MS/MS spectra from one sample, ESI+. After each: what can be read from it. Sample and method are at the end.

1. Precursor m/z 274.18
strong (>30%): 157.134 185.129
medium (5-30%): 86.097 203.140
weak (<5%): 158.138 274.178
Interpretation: Fragments with one fitting formula: 86.097 C5H12N+. Commonly read as 86.097 (leucine or isoleucine immonium), though other structures fit. Elutes at 419 s.

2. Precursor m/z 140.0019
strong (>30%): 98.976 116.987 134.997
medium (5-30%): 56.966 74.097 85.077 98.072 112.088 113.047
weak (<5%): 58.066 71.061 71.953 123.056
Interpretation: Likely inorganic or metal-containing ion. Confidence 0.80. Elutes at 424 s.

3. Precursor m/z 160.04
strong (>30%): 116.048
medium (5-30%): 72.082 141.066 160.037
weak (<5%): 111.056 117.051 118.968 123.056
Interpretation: Unassigned. Elutes at 440 s.

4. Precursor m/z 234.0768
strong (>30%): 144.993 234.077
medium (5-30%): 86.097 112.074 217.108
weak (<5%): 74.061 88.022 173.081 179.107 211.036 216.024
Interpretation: No annotation. Elutes at 442 s.

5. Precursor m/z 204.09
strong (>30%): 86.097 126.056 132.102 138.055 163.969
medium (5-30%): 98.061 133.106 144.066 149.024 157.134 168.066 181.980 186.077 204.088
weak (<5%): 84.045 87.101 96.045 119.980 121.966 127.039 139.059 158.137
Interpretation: Fragments with one fitting formula: 138.055 C7H8NO2+, 98.061 C5H8NO+, 86.097 C5H12N+. Commonly read as 86.097 (leucine or isoleucine immonium), though other structures fit. Elutes at 450 s.

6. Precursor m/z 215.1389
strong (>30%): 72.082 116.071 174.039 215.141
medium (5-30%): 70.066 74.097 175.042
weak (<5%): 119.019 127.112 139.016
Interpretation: Fragments with one fitting formula: 116.071 C5H10NO2+, 74.097 C4H12N+, 72.082 C4H10N+, 70.066 C4H8N+. Elutes at 461 s.

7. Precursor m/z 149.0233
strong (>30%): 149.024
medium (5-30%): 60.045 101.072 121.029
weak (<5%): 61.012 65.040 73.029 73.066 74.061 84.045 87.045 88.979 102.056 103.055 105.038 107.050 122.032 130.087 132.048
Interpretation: Fragments with one fitting formula: 102.056 C4H8NO2+, 87.045 C4H7O2+, 84.045 C4H6NO+, 74.061 C3H8NO+, 73.029 C3H5O2+, 65.040 C5H5+, 60.045 C2H6NO+. Elutes at 469 s.

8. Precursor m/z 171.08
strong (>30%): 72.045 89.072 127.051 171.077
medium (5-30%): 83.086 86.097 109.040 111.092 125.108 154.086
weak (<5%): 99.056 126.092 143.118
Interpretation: Fragments with one fitting formula: 83.086 C6H11+. Elutes at 473 s.

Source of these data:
Source: Avena barbata
MS platform: Q Exactive
Preparation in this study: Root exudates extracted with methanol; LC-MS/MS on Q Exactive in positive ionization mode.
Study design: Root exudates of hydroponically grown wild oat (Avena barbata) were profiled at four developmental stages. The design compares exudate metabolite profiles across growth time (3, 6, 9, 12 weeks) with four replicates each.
This injection: extract: methanol; setting: hydroponic culture; method: positive mode, MS/MS, Q Exactive; material: root exudate; time: 6 weeks
Data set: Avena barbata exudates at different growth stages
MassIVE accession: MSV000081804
